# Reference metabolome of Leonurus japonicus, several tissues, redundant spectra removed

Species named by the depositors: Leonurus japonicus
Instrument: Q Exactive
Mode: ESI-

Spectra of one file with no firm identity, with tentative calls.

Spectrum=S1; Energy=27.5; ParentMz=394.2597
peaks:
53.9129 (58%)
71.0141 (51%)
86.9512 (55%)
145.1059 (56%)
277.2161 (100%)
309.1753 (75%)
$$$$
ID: Ion formula probably C22H36NO5-.

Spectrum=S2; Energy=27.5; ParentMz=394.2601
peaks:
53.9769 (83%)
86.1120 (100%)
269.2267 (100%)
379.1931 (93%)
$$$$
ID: Ion formula probably C22H36NO5-. Some main peaks are unassigned, so the spectrum may be mixed.

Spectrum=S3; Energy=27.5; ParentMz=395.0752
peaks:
59.0139 (10%) (C2H3O2-)
71.0138 (15%) (C3H3O2-)
85.0295 (5%) (C4H5O2-)
89.0245 (6%) (C3H5O3-)
121.0297 (11%) (C7H5O2-)
138.0323 (6%)
153.0559 (13%) (C8H9O3-)
166.9985 (7%)
182.0222 (33%) (C8H6O5-•)
197.0456 (100%) (C9H9O5-)
239.0564 (15%) (C11H11O6-)
269.0668 (83%) (C12H13O7-)
270.0705 (5%)
329.0870 (6%)
$$$$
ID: [M+Cl]- of C15H20O10; a weak lead is Benzoic acid + 1O, 2MeO, O-Hex, COc1cc(C(=O)OC2OC(CO)C(O)C(O)C2O)cc(OC)c1O or something close to it.

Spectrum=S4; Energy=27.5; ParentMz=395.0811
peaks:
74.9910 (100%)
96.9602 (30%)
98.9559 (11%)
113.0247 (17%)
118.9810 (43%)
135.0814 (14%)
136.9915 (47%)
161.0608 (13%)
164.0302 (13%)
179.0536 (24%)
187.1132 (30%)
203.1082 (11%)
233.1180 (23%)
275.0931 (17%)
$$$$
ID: Ranked ion formulas (unconfirmed): C18H19O8S- (score 0.87, explains 96%). Top candidate: [M-H]- of C18H20O8S. Under C18H19O8S-: assigned ions: 275.0931 C15H15O5-, 233.1180 C14H17O3-, 203.1082 C13H15O2-, 187.1132 C13H15O-, 179.0536 C10H11OS-, 161.0608 C10H9O2-, 136.9915 C3H5O4S-, 135.0814 C9H11O-, 118.9810 C3H3O3S-, 113.0247 C5H5O3-, 96.9602 HO4S-, 74.9910 C2H3OS-.

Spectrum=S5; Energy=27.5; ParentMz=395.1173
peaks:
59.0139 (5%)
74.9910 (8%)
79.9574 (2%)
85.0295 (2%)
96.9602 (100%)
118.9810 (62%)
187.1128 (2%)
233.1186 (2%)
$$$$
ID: Ranked ion formulas (unconfirmed): C19H23O7S- (score 0.89, explains 94%). Top candidate: [M-H]- of C19H24O7S. Under C19H23O7S-: main product ions: 118.9810 C3H3O3S-, 96.9602 HO4S-, 74.9910 C2H3OS-, 59.0139 C2H3O2-.

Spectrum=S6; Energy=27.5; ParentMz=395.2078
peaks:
59.0138 (33%) (C2H3O2-)
71.0138 (18%) (C3H3O2-)
78.9592 (12%)
83.0504 (49%) (C5H7O-)
85.0297 (16%) (C4H5O2-)
111.0453 (100%) (C6H7O2-)
127.0401 (19%) (C6H7O3-)
135.0457 (20%) (C8H7O2-)
161.0246 (25%) (C9H5O3-)
199.1338 (17%) (C11H19O3-)
247.1346 (18%) (C15H19O3-)
261.1497 (24%) (C16H21O3-)
315.1597 (18%) (C19H23O4-)
345.1715 (12%) (C20H25O5-)
$$$$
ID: Ion formula probably C21H31O7-.

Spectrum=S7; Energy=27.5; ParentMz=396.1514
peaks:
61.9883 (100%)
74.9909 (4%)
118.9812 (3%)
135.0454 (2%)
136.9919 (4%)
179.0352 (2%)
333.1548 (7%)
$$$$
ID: Ranked ion formulas (unconfirmed): C15H26NO11- (score 0.87, explains 63%); C16H30NO6S2- (score 0.13, explains 73%).

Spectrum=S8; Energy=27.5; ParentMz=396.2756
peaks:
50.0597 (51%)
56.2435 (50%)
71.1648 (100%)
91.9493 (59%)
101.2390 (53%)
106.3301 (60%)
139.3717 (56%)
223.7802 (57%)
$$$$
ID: Ion formula probably C22H38NO5-. Some main peaks are unassigned, so the spectrum may be mixed.

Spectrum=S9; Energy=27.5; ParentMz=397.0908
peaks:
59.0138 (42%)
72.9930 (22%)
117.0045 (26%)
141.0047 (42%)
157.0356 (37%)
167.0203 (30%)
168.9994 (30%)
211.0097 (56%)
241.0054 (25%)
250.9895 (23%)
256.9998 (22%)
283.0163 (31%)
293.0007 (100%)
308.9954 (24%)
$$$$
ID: By mass alone: 72.9930 C2HO3-, 59.0138 C2H3O2-.

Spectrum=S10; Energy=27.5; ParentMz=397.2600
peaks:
59.0139 (100%) (C2H3O2-)
233.1554 (2%)
269.0463 (2%)
305.1717 (2%)
307.2263 (4%)
$$$$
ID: C22H37O6-; most likely C22H38O6 as [M-H]-. No structure assigned.

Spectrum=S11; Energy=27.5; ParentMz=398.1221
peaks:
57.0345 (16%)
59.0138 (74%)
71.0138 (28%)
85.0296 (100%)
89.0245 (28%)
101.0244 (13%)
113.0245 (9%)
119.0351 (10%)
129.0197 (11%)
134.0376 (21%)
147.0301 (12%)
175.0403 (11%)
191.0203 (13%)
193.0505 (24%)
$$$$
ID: By mass alone: 147.0301 C5H7O5-, 129.0197 C5H5O4-, 119.0351 C4H7O4-, 113.0245 C5H5O3-, 101.0244 C4H5O3-, 89.0245 C3H5O3-, 85.0296 C4H5O2-, 71.0138 C3H3O2-, 59.0138 C2H3O2-, 57.0345 C3H5O-. Often a marker: 89.0245 (lactate); isomers are possible. Ranked ion formulas (unconfirmed): C14H25NO10P- (score 0.42, explains 100%).

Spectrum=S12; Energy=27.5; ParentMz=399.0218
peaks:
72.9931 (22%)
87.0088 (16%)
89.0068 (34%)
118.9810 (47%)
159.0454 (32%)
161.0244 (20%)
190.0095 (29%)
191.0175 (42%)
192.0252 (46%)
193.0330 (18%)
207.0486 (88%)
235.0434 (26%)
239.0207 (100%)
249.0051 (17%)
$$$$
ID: Ranked ion formulas (unconfirmed): C16H15O8S2- (score 0.89, explains 100%). Top candidate: [M-H]- of C16H16O8S2. Under C16H15O8S2-: peaks explained: 235.0434 C12H11O3S-, 207.0486 C11H11O2S-, 193.0330 C10H9O2S-, 191.0175 C10H7O2S-, 161.0244 C9H5O3-, 159.0454 C10H7O2-, 118.9810 C3H3O3S-, 89.0068 C3H5OS-, 87.0088 C3H3O3-, 72.9931 C2HO3-.

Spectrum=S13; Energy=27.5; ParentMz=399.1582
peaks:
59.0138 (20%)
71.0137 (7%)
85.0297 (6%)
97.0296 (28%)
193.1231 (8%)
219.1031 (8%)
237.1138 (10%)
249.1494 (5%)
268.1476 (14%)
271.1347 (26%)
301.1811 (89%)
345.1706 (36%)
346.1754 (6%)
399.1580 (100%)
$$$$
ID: Mass differences fit H3PO4 to 301.1811. By mass alone: 97.0296 C5H5O2-, 85.0297 C4H5O2-, 71.0137 C3H3O2-, 59.0138 C2H3O2-. Ranked ion formulas (unconfirmed): C20H28ClO6- (score 0.16, explains 84%).

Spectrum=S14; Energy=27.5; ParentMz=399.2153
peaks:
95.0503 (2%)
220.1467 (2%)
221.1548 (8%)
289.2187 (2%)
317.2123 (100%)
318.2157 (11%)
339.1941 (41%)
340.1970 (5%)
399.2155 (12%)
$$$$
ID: Mass differences fit C2H4O2 to 339.1941.

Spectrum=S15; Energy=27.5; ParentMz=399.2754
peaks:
67.0542 (2%)
93.8685 (3%)
141.0919 (4%)
167.1433 (3%)
195.1391 (8%) (C12H19O2-)
213.1497 (6%) (C12H21O3-)
237.1487 (6%)
239.1666 (6%) (C14H23O3-)
255.1604 (93%) (C14H23O4-)
256.1633 (8%)
257.1494 (5%)
257.1761 (100%) (C14H25O4-)
258.1790 (8%)
275.8528 (3%)
$$$$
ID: C22H39O6-; most likely C22H40O6 as [M-H]-. No structure assigned.

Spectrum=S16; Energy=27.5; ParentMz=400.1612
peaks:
59.0138 (100%) (C2H3O2-)
60.0170 (11%)
71.0139 (21%) (C3H3O2-)
73.0294 (8%) (C3H5O2-)
74.9910 (22%)
85.0295 (21%) (C4H5O2-)
89.0244 (11%) (C3H5O3-)
101.0247 (16%) (C4H5O3-)
113.0246 (10%) (C5H5O3-)
118.9807 (11%)
135.0456 (11%) (C8H7O2-)
136.9917 (15%)
161.0461 (21%) (C6H9O5-)
179.0350 (9%) (C9H7O4-)
$$$$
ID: Ion formula probably C18H26NO9-.

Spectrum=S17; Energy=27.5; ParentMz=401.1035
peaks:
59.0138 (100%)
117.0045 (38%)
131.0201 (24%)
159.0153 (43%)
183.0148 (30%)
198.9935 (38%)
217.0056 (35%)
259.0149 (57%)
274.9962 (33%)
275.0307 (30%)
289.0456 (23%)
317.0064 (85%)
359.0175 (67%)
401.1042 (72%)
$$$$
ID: By mass alone: 59.0138 C2H3O2-.

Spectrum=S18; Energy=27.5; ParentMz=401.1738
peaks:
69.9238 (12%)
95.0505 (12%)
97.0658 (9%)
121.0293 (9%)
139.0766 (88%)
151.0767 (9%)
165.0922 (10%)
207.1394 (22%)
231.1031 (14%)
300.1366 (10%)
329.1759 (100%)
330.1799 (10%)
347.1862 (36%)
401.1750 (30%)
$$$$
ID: By mass alone: 151.0767 C9H11O2-, 121.0293 C7H5O2-, 97.0658 C6H9O-, 95.0505 C6H7O-.

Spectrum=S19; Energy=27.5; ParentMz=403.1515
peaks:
85.0296 (6%) (C4H5O2-)
99.0454 (7%) (C5H7O2-)
121.0661 (18%) (C8H9O-)
133.0660 (12%) (C9H9O-)
147.0454 (71%) (C9H7O2-)
150.0926 (33%) (C9H12NO-)
174.0562 (48%) (C10H8NO2-)
188.0716 (11%) (C11H10NO2-)
216.1031 (25%) (C13H14NO2-)
233.1301 (7%) (C13H17N2O2-)
242.0820 (9%) (C14H12NO3-)
259.1089 (100%) (C14H15N2O3-)
260.1129 (7%)
303.0990 (14%) (C15H15N2O5-)
$$$$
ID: Ion formula probably C20H23N2O7-.

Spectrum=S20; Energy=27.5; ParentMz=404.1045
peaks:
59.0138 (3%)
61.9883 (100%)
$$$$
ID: Ion formula probably C12H22NO14-.

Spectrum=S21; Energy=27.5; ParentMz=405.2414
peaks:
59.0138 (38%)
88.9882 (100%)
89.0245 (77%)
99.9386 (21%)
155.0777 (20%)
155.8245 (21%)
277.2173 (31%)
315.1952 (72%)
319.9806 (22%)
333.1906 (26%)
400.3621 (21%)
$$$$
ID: Ranked ion formulas (unconfirmed): C20H38O6P- (score 0.75, explains 58%). Top candidate: [M-H]- of C20H39O6P. Under C20H38O6P-: assigned ions: 315.1952 C13H32O6P-, 277.2173 C18H29O2-, 89.0245 C3H5O3-, 59.0138 C2H3O2-.

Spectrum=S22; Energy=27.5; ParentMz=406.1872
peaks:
59.0139 (37%) (C2H3O2-)
71.0138 (7%) (C3H3O2-)
85.0296 (13%) (C4H5O2-)
97.0297 (14%) (C5H5O2-)
99.0088 (10%) (C4H3O3-)
135.0453 (7%) (C8H7O2-)
268.1461 (18%)
271.1339 (64%) (C17H19O3-)
272.1378 (6%)
283.1710 (9%) (C19H23O2-)
301.1811 (100%) (C19H25O3-)
302.1843 (16%)
345.1709 (10%) (C20H25O5-)
363.1813 (8%) (C20H27O6-)
$$$$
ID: Ion formula probably C21H28NO7-.

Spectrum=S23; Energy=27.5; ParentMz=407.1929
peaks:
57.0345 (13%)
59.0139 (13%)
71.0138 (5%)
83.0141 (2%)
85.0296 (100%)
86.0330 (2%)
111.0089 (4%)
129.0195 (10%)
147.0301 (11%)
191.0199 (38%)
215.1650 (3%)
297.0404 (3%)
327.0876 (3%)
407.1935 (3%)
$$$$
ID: By mass alone: 147.0301 C5H7O5-, 129.0195 C5H5O4-, 85.0296 C4H5O2-, 59.0139 C2H3O2-, 57.0345 C3H5O-.

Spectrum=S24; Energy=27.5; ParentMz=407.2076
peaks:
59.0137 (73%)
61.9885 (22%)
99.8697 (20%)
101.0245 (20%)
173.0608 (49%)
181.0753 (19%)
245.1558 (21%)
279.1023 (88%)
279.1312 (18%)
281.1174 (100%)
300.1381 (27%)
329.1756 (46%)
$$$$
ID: Ion formula probably C22H31O7-.

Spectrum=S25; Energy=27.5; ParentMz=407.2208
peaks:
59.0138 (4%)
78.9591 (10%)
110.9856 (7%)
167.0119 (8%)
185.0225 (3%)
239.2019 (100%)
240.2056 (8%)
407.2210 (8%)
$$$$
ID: Ranked ion formulas (unconfirmed): C19H36O7P- (score 0.89, explains 77%). Top candidate: [M-H]- of C19H37O7P. Under C19H36O7P-: fragment formulas: 239.2019 C15H27O2-, 167.0119 C4H8O5P-, 110.9856 CH4O4P-, 78.9591 O3P-.

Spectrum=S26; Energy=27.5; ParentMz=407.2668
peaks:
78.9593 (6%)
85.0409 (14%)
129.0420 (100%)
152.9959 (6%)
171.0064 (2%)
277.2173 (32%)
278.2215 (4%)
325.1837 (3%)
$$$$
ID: By mass alone: 85.0409 C3H5N2O-. Ranked ion formulas (unconfirmed): C21H35N4O4- (score 0.35, explains 66%).

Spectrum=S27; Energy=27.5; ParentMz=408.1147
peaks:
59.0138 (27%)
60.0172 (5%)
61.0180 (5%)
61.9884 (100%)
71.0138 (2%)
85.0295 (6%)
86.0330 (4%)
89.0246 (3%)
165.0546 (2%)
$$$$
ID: Ranked ion formulas (unconfirmed): C15H22NO12- (score 0.88, explains 58%). Under C15H22NO12-: peaks explained: 85.0295 C4H5O2-, 59.0138 C2H3O2-.

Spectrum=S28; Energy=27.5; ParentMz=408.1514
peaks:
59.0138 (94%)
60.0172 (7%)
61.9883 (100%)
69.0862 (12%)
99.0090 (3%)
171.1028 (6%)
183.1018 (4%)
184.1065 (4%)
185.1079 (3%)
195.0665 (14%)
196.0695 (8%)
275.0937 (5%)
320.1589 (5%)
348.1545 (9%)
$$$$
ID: By mass alone: 171.1028 C9H15O3-, 59.0138 C2H3O2-.

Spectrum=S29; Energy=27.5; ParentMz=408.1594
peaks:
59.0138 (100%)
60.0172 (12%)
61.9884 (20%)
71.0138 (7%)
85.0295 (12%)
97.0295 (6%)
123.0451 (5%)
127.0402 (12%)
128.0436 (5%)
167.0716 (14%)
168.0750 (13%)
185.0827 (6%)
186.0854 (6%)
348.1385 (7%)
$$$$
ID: By mass alone: 127.0402 C6H7O3-, 97.0295 C5H5O2-, 85.0295 C4H5O2-, 71.0138 C3H3O2-, 59.0138 C2H3O2-. Ranked ion formulas (unconfirmed): C19H26N3O5S- (score 0.16, explains 81%).
